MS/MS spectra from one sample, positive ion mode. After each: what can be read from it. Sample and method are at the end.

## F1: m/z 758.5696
peak 184.0733 I=100 = C5H15NO4P+
peak 185.0774 I=7
peak 758.5668 I=22 = precursor
Interpretation: Tentatively the lipid PC 34:2 (C42H80NO8P, [M+H]+). It comes off at 4.4 min. Collision energy 20.

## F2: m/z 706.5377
peak 577.0297 I=4
peak 577.5194 I=100 = C37H69O4+
peak 578.5311 I=48
peak 579.5176 I=7
Interpretation: C38H77NO8P+; most likely C38H73O8P as [M+NH4]+. No structure assigned. A better scan would help confirm this. It comes off at 4.4 min. Collision energy 20.
Chance of each structure for C38H73O8P [M+NH4]+: CCCCCCCCC=CCCCCCCCC(=O)OC(COC(=O)CCCCCCCCCCCCCCC)COP(=O)(O)OC 0.25; CCCCCC=CCCCCCCCC(=O)OC(COC(=O)CCCCCCCCCCCCCCCCCC)COP(=O)(O)OC 0.03; other 0.72

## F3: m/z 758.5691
peak 184.0734 I=100 = C5H15NO4P+
peak 185.0781 I=6
peak 758.5706 I=20 = precursor
Interpretation: Tentatively the lipid PC 34:2 (C42H80NO8P, [M+H]+). It comes off at 4.4 min. Collision energy 20.

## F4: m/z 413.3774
peak 109.0651 I=100 = C7H9O+
peak 110.0714 I=7
peak 122.1102 I=5
peak 123.0820 I=7
peak 135.1209 I=5
peak 145.1015 I=5 = C11H13+
peak 201.1615 I=5
peak 413.3746 I=29 = precursor
Interpretation: C29H49O+; most likely C29H48O as [M+H]+. No structure assigned. Likely class: Steroids and steroid derivatives. It comes off at 4.4 min. Collision energy 20.
Chance of each structure for C29H48O [M+H]+: CC(C)CCCC(C)C1CCC2C3C(CCC12C)C1(C)CCC(=O)C=C1CC3(C)C 0.09; CC(C)C(C)CCC(C)C1CCC2C3C(C)CC4=CC(=O)CCC4(C)C3CCC12C 0.06; other 0.85

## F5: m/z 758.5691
peak 184.0741 I=100 = C5H15NO4P+
peak 185.0780 I=5
peak 758.5665 I=18 = precursor
Interpretation: Tentatively the lipid PC 34:2 (C42H80NO8P, [M+H]+). It comes off at 4.4 min. Collision energy 20.

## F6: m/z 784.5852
peak 184.0736 I=100 = C5H15NO4P+
peak 185.0762 I=7
peak 784.5881 I=20 = precursor
Interpretation: C44H83NO8P+; most likely C44H82NO8P as [M+H]+. No structure assigned. Likely class: Glycerophospholipids. It comes off at 4.4 min. Collision energy 20.

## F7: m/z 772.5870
peak 184.0743 I=100 = C5H15NO4P+
peak 185.0741 I=6
peak 772.5823 I=21 = precursor
Interpretation: C43H83NO8P+; most likely C43H82NO8P as [M+H]+. No structure assigned. Likely class: Glycerophospholipids. It comes off at 4.5 min. Collision energy 20.

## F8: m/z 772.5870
peak 184.0741 I=100 = C5H15NO4P+
peak 185.0738 I=6
peak 772.5923 I=23 = precursor
Interpretation: C43H83NO8P+; most likely C43H82NO8P as [M+H]+. No structure assigned. Likely class: Glycerophospholipids. A better scan would help confirm this. It comes off at 4.5 min. Collision energy 20.

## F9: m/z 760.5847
peak 184.0737 I=100 = C5H15NO4P+
peak 185.0768 I=5
peak 760.5865 I=23 = precursor
Interpretation: C42H83NO8P+; most likely C42H82NO8P as [M+H]+. No structure assigned. Likely class: Glycerophospholipids. It comes off at 4.5 min. Collision energy 20.

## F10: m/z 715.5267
peak 109.0990 I=4
peak 169.0220 I=8
peak 267.2594 I=4
peak 319.2626 I=5 = C21H35O2+
peak 341.3009 I=5
peak 575.4908 I=10
peak 575.5201 I=10
peak 576.5118 I=12 = C37H68O4+•
peak 600.5237 I=13
peak 603.5325 I=100 = C39H71O4+
peak 604.5320 I=19
peak 604.5630 I=15
peak 605.5424 I=9
Interpretation: Likely CCCCCCCCC=CCCCCCCCC(=O)OCC(COP(=O)(O)OC)OC(=O)CCCCCCCC=CCCCCCCCC or a close isomer (C40H75O8P, [M+H]+). Likely class: Glycerophospholipids. It comes off at 4.5 min. Collision energy 20.
Chance of each structure for C40H75O8P [M+H]+: CCCCCCCCC=CCCCCCCCC(=O)OCC(COP(=O)(O)OC)OC(=O)CCCCCCCC=CCCCCCCCC 0.37; CCCCCC=CCC=CCCCCCCCC(=O)OC(COC(=O)CCCCCCCCCCCCCCCCC)COP(=O)(O)OC 0.11; CCCCCC=CCCCCCCCC(=O)OCC(COP(=O)(O)OC)OC(=O)CCCCCCCCCC=CCCCCCCCCC 0.06; CCCCC=CCCCCCCCC(=O)OCC(COP(=O)(O)OC)OC(=O)CCCCCCCCCCCC=CCCCCCCCC 0.05; CCCCCCC=CCCCCCCCC(=O)OCC(COP(=O)(O)OC)OC(=O)CCCCCCCCCC=CCCCCCCCC 0.04; other 0.37

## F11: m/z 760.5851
peak 184.0735 I=100 = C5H15NO4P+
peak 185.0768 I=6
peak 760.5844 I=20 = precursor
Interpretation: C42H83NO8P+; most likely C42H82NO8P as [M+H]+. No structure assigned. Likely class: Glycerophospholipids. It comes off at 4.5 min. Collision energy 20.

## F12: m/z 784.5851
peak 184.0737 I=100 = C5H15NO4P+
peak 784.5880 I=9 = precursor
Interpretation: C44H83NO8P+; most likely C44H82NO8P as [M+H]+. No structure assigned. Likely class: Glycerophospholipids. It comes off at 4.5 min. Collision energy 20.

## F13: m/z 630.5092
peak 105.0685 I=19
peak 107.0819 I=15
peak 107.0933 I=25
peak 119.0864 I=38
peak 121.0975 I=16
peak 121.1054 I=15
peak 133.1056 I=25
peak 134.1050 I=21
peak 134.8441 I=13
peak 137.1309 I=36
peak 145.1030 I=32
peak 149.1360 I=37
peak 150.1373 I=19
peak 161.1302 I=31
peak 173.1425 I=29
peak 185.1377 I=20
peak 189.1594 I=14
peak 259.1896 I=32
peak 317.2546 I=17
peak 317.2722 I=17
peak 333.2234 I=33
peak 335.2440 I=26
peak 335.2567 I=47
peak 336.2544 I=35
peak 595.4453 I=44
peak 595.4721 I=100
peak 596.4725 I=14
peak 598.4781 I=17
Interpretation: Composition C39H68NO5+; not identified further. It comes off at 4.5 min. Collision energy 20.

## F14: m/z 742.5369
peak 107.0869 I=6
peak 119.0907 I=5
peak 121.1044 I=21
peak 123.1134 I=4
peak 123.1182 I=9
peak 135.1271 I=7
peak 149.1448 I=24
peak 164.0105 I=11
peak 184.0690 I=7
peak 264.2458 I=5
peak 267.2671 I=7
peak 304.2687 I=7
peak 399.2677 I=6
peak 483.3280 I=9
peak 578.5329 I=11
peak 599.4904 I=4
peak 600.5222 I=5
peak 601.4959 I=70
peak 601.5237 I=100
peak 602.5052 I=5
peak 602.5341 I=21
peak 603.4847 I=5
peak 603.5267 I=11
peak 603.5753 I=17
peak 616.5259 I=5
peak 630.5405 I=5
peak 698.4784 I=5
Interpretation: Ion formula probably C41H77NO8P+. It comes off at 4.5 min. Collision energy 20.

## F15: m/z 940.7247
peak 119.0742 I=39
peak 121.0774 I=23
peak 173.1348 I=19
peak 185.1248 I=19
peak 187.1540 I=21
peak 201.1672 I=62
peak 261.2117 I=44
peak 273.1765 I=20
peak 275.1979 I=69
peak 277.2113 I=46
peak 335.2346 I=67
peak 397.3288 I=21
peak 488.3456 I=71 = C37H44+•
peak 531.3880 I=28 = C29H55O8+
peak 569.7344 I=50
peak 594.4965 I=55 = C32H68NO8+
peak 609.4517 I=19 = C39H61O5+
peak 611.4740 I=100 = C35H65NO7+•
peak 612.4644 I=19 = C38H62NO5+
peak 613.4887 I=39
peak 614.4932 I=87 = C39H66O5+•
peak 625.4364 I=44 = C38H59NO6+•
peak 626.4557 I=22 = C39H62O6+•
peak 888.6858 I=46 = C57H92O7+•
peak 905.6790 I=46
peak 906.7062 I=19
peak 907.6923 I=29 = C56H93NO8+•
peak 908.6901 I=21
Interpretation: Composition C57H98NO9+; not identified further. Likely class: Glycerolipids. A better scan would help confirm this. It comes off at 4.5 min. Collision energy 20.

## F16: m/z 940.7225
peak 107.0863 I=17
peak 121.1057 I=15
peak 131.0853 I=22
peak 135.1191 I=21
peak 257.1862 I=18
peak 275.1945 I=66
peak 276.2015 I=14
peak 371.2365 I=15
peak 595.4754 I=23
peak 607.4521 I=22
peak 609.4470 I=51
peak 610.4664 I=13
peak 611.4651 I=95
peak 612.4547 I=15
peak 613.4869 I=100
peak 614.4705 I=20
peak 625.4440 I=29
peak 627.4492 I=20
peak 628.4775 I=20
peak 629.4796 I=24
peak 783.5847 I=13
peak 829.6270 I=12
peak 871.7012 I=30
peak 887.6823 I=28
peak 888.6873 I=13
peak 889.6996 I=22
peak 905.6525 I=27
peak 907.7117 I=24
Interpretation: Composition C57H98NO9+; not identified further. It comes off at 4.6 min. Collision energy 20.

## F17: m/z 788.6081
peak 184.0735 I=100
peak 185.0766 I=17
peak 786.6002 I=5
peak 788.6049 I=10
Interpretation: Composition C44H85NO8P+; not identified further. Likely class: Glycerophospholipids. The selected precursor is its M+2 isotope peak. It comes off at 4.6 min. Collision energy 20.

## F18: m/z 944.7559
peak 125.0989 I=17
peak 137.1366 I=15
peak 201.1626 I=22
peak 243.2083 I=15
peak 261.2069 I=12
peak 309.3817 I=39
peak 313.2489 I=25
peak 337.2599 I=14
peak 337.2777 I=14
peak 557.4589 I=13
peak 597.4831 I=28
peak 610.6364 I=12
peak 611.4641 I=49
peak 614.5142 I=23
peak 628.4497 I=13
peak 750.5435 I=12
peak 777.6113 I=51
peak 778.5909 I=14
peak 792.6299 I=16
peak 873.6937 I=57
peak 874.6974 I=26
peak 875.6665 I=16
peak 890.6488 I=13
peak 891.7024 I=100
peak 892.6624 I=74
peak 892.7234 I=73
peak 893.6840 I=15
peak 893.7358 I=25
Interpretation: No formula scored well. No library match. It comes off at 4.6 min. Collision energy 20.

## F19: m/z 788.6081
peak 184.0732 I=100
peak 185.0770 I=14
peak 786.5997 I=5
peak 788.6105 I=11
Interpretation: Composition C44H85NO8P+; not identified further. Likely class: Glycerophospholipids. The selected precursor is its M+2 isotope peak. It comes off at 4.6 min. Collision energy 20.

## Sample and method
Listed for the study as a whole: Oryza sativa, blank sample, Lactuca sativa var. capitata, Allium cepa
Mass spectrometer: Waters Xevo G2 Q-Tof
Sample metadata: organism: Glycine max; tissue: seed; biomaterial provider: NARO Genebank; cultivar: Masshokutou; bio material: MAFF:JP27603
Project: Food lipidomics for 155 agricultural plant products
